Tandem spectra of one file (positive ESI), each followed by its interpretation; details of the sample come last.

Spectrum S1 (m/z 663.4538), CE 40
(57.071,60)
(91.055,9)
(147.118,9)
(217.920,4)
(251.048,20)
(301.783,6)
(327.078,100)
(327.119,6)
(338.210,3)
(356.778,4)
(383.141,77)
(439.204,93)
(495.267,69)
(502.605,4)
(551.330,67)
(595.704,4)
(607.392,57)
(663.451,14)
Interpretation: Low-mass fragments fit 147.118 C11H15+, 91.055 C7H7+. Formula: undetermined. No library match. RT = 9.5 min

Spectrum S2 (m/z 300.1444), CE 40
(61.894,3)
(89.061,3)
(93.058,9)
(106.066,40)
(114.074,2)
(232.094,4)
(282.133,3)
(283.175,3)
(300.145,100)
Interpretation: Ranked ion formulas (unconfirmed): C14H22NO6+ 0.89. If right, neutral C14H21NO6, [M+H]+. Under C14H22NO6+: fragment formulas: 106.066 C7H8N+, 89.061 C4H9O2+. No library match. RT = 9.5 min

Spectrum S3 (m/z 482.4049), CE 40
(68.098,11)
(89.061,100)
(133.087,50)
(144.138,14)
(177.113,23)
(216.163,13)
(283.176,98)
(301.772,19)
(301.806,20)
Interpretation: Tentative composition C25H56NO7+. The call may need more than this one scan. RT = 9.5 min.
Chance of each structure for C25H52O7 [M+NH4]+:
CCCCCCCCCCCCCOCCOCCOCCOCCOCCOCCO (0.18)
CCCCCCCCCCCC(C)OCCOCCOCCOCCOCCOCCO (in silico) (0.04)
something else (0.78)

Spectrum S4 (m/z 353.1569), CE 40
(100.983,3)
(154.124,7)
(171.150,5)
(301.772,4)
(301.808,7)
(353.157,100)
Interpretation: Ion formula C16H26NaO7+; adduct and structure open. This ion alone may not settle the call. RT = 9.5 min

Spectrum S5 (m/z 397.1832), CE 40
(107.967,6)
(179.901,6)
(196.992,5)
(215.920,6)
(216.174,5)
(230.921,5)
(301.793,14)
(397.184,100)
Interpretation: Ion formula C18H30NaO8+; adduct and structure open. This ion alone may not settle the call. RT = 9.5 min

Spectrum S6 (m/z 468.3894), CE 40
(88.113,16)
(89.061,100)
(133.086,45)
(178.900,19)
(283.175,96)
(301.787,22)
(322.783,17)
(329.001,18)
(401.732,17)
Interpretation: Tentative composition C24H54NO7+. A better scan would help confirm this. RT = 9.5 min

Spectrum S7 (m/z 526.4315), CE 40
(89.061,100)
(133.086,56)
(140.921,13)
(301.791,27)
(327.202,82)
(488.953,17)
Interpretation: Ion C27H60NO8+, likely [M+NH4]+ of C27H56O8; structure open. Likely class: Organooxygen compounds. A better scan would help confirm this. RT = 9.5 min.
Chance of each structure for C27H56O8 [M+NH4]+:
CCCCCCCCCCCCCOCCOCCOCCOCCOCCOCCOCCO (0.17)
CCCCCCCCCCCC(C)OCCOCCOCCOCCOCCOCCOCCO (in silico) (0.09)
something else (0.74)

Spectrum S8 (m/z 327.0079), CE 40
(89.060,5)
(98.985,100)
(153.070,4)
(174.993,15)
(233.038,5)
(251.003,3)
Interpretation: Tentative composition C9H19Cl3O4P+. RT = 9.5 min

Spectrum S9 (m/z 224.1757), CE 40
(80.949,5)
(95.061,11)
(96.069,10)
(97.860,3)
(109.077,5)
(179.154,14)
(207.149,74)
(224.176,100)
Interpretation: Losses from the precursor: NH3 to 207.149, CH3NO to 179.154. Tentative composition C12H22N3O+. The call may need more than this one scan. RT = 9.5 min

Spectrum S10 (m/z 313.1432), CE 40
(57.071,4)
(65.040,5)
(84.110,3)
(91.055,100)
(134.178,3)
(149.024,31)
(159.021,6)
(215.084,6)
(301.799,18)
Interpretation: Assigned ions: 149.024 C8H5O3+, 91.055 C7H7+, 65.040 C5H5+. Likely Benzyl butyl phthalate, CCCCOC(=O)c1ccccc1C(=O)OCc1ccccc1 or a close isomer (C19H20O4, [M+H]+). RT = 9.5 min.
Chance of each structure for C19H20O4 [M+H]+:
Benzyl butyl phthalate, CCCCOC(=O)c1ccccc1C(=O)OCc1ccccc1 (0.81)
something else (0.19)

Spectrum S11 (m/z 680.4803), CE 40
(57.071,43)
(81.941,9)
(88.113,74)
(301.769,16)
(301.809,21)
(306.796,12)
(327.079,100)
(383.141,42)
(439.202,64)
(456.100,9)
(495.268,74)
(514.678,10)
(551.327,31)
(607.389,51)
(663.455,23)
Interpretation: Ion formula C42H67NO4P+; adduct and structure open. This ion alone may not settle the call. RT = 9.5 min

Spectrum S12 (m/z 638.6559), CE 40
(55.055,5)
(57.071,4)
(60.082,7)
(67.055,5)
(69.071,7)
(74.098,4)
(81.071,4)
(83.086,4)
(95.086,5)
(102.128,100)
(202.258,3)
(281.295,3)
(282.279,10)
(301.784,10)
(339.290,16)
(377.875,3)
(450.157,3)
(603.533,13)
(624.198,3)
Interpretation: Low-mass fragments fit 102.128 C6H16N+, 95.086 C7H11+, 69.071 C5H9+. Ranked ion formulas (unconfirmed): C40H84N3O2+ 0.30. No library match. RT = 9.5 min

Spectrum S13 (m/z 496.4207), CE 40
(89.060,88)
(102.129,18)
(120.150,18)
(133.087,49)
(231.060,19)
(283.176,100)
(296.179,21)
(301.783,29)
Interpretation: Ion formula C26H58NO7+; adduct and structure open. RT = 9.5 min

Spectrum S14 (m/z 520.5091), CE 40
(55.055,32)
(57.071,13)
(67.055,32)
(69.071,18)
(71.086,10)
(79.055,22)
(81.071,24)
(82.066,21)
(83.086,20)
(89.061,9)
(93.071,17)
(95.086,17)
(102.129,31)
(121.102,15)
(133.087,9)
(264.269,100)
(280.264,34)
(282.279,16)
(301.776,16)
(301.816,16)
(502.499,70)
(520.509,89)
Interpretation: Ion formula C34H66NO2+; adduct and structure open. RT = 9.6 min

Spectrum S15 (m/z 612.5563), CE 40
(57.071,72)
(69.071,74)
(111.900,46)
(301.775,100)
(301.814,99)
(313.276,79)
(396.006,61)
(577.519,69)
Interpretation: Ion formula C37H74NO5+; adduct and structure open. Much of the strong signal is not assigned to this ion. RT = 9.6 min

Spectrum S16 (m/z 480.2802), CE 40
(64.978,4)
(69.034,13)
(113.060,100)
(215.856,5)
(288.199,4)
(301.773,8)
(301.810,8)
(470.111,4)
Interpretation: Ranked ion formulas (unconfirmed): C22H42NO10+ 0.70. If right, neutral C22H38O10, [M+NH4]+. Under C22H42NO10+: fragments: 113.060 C6H9O2+, 69.034 C4H5O+. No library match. RT = 9.6 min

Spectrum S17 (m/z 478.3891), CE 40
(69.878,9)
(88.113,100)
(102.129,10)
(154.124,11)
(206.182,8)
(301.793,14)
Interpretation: Tentative composition C29H52NO4+. Likely class: Steroids and steroid derivatives. RT = 9.6 min

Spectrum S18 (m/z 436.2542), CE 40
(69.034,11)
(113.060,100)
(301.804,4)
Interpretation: Tentatively C=C(C)C(=O)OCCOCCOCCOCCOCCOCCOC(=O)C(=C)C (C20H34O9, [M+NH4]+). Likely class: Carboxylic acids and derivatives. RT = 9.6 min.
Chance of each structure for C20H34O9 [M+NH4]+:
C=C(C)C(=O)OCCOCCOCCOCCOCCOCCOC(=O)C(=C)C (0.68)
something else (0.32)

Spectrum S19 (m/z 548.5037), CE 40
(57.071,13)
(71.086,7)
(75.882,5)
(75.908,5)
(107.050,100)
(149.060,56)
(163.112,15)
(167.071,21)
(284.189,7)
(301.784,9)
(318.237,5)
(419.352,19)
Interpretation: Main product ions: 167.071 C9H11O3+, 163.112 C11H15O+, 149.060 C9H9O2+, 107.050 C7H7O+. Likely Irganox 1076, CCCCCCCCCCCCCCCCCCOC(=O)CCc1cc(C(C)(C)C)c(O)c(C(C)(C)C)c1 or a close isomer (C35H62O3, [M+NH4]+). RT = 9.6 min.
Chance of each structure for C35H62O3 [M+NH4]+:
Irganox 1076, CCCCCCCCCCCCCCCCCCOC(=O)CCc1cc(C(C)(C)C)c(O)c(C(C)(C)C)c1 (0.81)
something else (0.19)

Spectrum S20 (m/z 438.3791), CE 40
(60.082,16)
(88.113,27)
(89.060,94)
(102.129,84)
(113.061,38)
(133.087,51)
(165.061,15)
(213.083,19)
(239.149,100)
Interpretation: Tentative composition C23H52NO6+. Likely class: Organooxygen compounds. RT = 9.6 min

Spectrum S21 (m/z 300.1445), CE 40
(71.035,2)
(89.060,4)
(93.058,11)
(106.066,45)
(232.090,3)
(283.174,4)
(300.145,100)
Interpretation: Low-mass fragments fit 106.066 C7H8N+, 89.060 C4H9O2+. Ranked ion formulas (unconfirmed): C14H22NO6+ 0.57. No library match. RT = 9.6 min

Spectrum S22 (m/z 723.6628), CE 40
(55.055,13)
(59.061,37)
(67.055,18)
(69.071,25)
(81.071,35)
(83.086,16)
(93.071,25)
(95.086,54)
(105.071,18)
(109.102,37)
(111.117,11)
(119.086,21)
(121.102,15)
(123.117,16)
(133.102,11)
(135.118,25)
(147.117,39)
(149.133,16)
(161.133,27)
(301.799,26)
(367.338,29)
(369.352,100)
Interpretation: Low-mass fragments fit 109.102 C8H13+, 95.086 C7H11+, 81.071 C6H9+. Formula: undetermined. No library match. RT = 9.6 min

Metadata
Mass spectrometer: Thermo Q Exactive HF hybrid Orbitrap
Sample: run type: blank
Study: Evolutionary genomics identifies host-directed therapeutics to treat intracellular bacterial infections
